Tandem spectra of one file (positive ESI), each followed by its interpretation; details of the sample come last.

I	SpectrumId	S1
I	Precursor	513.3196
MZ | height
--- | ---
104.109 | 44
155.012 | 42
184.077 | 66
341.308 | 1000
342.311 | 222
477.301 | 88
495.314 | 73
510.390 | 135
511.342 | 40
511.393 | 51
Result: Fragments: 495.314 C24H48O8P+, 477.301 C24H46O7P+, 341.308 C21H41O3+, 155.012 C3H8O5P+. Likely the lipid LPG 18:0 (C24H49O9P, [M+H]+). Estimated probability 0.79. Eluted at 536 s.

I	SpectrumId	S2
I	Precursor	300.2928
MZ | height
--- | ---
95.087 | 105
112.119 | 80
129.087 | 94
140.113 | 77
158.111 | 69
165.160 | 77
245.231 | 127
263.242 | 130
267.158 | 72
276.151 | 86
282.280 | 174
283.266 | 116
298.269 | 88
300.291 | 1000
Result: Losses from the precursor: NH3 to 283.266. Ion formula C18H38NO2+; adduct and structure open. This scan alone may not settle the call. Eluted at 537 s.

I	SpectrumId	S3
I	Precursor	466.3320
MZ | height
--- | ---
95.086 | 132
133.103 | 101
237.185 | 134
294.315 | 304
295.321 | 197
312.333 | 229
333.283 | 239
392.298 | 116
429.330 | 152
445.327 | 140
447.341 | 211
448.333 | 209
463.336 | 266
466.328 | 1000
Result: Ion formula C23H49NO6P+; adduct and structure open. This scan alone may not settle the call. Eluted at 538 s.

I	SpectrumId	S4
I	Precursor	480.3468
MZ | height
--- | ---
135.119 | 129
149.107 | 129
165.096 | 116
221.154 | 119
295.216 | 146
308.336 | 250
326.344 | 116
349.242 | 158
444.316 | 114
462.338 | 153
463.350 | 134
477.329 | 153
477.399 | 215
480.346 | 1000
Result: Losses from the precursor: H2O to 462.338. Ion formula probably C24H51NO6P+. This scan alone may not settle the call. Eluted at 539 s.

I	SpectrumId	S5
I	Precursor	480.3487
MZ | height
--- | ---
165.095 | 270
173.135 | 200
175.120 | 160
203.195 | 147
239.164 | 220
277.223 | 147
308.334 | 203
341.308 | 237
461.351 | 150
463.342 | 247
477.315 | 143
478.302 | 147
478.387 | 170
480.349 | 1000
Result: Ion formula probably C24H51NO6P+. This scan alone may not settle the call. Eluted at 540 s.

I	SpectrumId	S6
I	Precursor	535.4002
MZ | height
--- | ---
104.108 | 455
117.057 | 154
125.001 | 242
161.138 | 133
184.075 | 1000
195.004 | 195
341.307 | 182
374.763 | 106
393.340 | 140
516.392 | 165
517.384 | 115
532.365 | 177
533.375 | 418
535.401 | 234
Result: Small ions: 104.108 C5H14NO+. Commonly read as 104.108 (choline), though other structures fit. Eluted at 540 s.

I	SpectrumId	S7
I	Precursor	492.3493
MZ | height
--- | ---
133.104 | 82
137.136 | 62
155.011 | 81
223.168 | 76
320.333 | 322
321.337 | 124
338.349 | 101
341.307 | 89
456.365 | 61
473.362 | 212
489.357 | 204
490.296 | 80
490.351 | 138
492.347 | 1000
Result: Ion formula C25H51NO6P+; adduct and structure open. This scan alone may not settle the call. Eluted at 540 s.

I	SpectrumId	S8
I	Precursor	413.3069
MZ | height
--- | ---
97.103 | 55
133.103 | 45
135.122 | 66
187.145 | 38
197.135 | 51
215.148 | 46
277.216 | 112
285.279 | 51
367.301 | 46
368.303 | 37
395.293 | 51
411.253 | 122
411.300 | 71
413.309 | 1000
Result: Losses from the precursor: CH2O2 to 367.301. Assigned ions: 395.293 C27H39O2+, 367.301 C26H39O+, 277.216 C18H29O2+, 197.135 C15H17+, 133.103 C10H13+, 97.103 C7H13+. Ion formula probably C27H41O3+. Eluted at 541 s.

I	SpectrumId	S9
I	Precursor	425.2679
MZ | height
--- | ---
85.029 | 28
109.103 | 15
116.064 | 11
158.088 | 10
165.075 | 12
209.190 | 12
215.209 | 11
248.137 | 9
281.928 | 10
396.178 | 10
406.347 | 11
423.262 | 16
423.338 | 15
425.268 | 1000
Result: Ion formula probably C20H42O7P+. This scan alone may not settle the call. Eluted at 543 s.

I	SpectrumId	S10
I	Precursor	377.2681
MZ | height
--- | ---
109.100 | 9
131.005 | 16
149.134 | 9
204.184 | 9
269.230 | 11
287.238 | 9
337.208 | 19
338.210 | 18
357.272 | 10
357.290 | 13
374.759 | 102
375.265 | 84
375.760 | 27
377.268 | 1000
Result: Ion formula probably C21H38NaO4+. This scan alone may not settle the call. Eluted at 544 s.

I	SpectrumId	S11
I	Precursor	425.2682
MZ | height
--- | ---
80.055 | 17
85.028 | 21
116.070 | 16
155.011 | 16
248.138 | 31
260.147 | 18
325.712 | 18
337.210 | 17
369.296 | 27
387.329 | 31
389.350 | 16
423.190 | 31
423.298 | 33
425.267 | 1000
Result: Ion formula probably C20H42O7P+. This scan alone may not settle the call. Eluted at 544 s.

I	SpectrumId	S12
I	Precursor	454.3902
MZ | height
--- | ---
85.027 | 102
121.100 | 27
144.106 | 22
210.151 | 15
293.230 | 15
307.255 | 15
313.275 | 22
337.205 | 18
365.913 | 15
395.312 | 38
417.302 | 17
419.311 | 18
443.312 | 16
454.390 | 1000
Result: Fragment formulas: 313.275 C19H37O3+, 210.151 C12H20NO2+, 121.100 C9H13+. Ion formula probably C27H52NO4+. Eluted at 545 s.

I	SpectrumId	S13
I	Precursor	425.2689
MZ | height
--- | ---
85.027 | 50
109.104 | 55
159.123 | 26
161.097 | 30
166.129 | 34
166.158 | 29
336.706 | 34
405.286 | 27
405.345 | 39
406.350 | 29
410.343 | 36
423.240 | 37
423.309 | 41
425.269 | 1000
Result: Ion formula probably C20H42O7P+. This scan alone may not settle the call. Eluted at 545 s.

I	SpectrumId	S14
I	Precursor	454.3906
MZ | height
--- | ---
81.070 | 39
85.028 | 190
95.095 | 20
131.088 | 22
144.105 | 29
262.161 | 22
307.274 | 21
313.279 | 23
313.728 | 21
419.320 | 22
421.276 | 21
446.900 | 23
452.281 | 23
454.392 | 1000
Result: Assigned ions: 85.028 C4H5O2+, 81.070 C6H9+. Ion formula probably C27H52NO4+. Estimated probability 0.59. Eluted at 545 s.

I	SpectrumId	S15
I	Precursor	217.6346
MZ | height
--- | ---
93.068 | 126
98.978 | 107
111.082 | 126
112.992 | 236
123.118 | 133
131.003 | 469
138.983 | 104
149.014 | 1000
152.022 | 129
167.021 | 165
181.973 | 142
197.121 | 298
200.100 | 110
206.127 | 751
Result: No confident match or formula. Eluted at 546 s.

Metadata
Organism or sample type: Mus musculus
MS platform: maXis
Preparation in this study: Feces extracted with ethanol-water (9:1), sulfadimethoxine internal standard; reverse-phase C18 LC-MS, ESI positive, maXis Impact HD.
Run details: antibiotics: none; material: feces; method: reverse phase C18, ESI positive, maXis Impact HD; time: 11 months; health: obese, CD8KO; strain: C57Bl/6; extract: ethanol-water (9:1); genotype: Cd8a knockout; treatment: high-fat diet
Data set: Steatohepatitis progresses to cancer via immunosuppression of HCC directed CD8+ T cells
